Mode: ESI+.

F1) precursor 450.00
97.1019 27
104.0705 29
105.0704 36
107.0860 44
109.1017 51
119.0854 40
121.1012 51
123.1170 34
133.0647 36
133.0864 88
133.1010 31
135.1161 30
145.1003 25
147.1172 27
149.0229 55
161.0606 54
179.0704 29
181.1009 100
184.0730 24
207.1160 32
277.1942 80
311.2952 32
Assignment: Small ions: 147.1172 C11H15+, 123.1170 C9H15+, 119.0854 C9H11+, 109.1017 C8H13+, 107.0860 C8H11+, 105.0704 C8H9+, 104.0705 C4H10NO2+. No formula scored well. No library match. RT = 11.1 min

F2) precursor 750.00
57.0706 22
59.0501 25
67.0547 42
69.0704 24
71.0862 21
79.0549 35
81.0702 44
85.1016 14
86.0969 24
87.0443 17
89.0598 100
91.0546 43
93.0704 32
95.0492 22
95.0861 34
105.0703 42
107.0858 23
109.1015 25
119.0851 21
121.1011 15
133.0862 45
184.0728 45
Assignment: Small ions: 109.1015 C8H13+, 107.0858 C8H11+, 105.0703 C8H9+, 95.0492 C6H7O+, 93.0704 C7H9+, 91.0546 C7H7+, 89.0598 C4H9O2+, 87.0443 C4H7O2+, 86.0969 C5H12N+, 85.1016 C6H13+, 81.0702 C6H9+, 67.0547 C5H7+. Commonly read as 91.0546 (benzyl or tropylium), 89.0598 (polyethylene glycol unit), though other structures fit. No formula scored well. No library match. RT = 11.1 min

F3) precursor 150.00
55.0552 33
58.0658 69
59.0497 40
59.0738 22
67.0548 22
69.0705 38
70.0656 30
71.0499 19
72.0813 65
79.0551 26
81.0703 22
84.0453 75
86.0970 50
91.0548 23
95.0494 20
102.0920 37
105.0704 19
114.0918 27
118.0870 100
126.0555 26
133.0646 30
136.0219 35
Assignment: No formula scored well. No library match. RT = 11.1 min

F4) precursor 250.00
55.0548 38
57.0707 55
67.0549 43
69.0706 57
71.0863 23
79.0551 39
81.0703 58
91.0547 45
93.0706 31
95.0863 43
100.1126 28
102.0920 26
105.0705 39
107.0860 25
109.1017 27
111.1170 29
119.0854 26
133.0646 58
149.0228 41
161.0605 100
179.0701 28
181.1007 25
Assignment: No formula scored well. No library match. RT = 11.1 min

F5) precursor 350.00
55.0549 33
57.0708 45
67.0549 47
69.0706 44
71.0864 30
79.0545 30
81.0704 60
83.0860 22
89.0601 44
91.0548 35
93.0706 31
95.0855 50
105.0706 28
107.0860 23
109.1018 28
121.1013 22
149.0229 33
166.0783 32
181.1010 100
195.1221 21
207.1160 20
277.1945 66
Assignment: Small ions: 107.0860 C8H11+, 95.0855 C7H11+, 89.0601 C4H9O2+, 83.0860 C6H11+, 81.0704 C6H9+, 79.0545 C6H7+. Commonly read as 89.0601 (polyethylene glycol unit), though other structures fit. No formula scored well. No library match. RT = 11.1 min

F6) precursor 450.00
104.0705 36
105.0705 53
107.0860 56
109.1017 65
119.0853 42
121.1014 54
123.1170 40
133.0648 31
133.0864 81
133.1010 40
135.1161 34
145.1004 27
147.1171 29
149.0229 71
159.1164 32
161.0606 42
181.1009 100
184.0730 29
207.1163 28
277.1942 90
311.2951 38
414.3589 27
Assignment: Small ions: 147.1171 C11H15+, 123.1170 C9H15+, 119.0853 C9H11+, 109.1017 C8H13+, 107.0860 C8H11+, 104.0705 C4H10NO2+. No formula scored well. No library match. RT = 11.1 min

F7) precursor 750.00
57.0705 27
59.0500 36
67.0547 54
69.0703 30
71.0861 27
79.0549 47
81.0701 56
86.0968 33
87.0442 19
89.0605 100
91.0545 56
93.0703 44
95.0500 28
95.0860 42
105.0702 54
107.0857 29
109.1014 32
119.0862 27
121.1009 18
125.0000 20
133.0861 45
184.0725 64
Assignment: Small ions: 109.1014 C8H13+, 107.0857 C8H11+, 105.0702 C8H9+, 95.0860 C7H11+, 93.0703 C7H9+, 91.0545 C7H7+, 87.0442 C4H7O2+, 86.0968 C5H12N+, 81.0701 C6H9+, 69.0703 C5H9+, 67.0547 C5H7+. Commonly read as 91.0545 (benzyl or tropylium), though other structures fit. No formula scored well. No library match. RT = 11.2 min

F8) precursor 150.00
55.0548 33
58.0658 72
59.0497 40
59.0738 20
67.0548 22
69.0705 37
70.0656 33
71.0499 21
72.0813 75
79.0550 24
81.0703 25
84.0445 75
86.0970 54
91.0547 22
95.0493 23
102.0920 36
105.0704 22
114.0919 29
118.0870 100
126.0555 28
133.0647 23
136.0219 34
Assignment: No formula scored well. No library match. RT = 11.2 min

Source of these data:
Organism listed for the study: Water
Preparation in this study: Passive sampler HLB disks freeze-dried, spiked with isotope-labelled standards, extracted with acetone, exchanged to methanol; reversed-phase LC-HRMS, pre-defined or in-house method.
Material: river water passive sampler extract
Method: in-house method, reversed-phase LC-HRMS
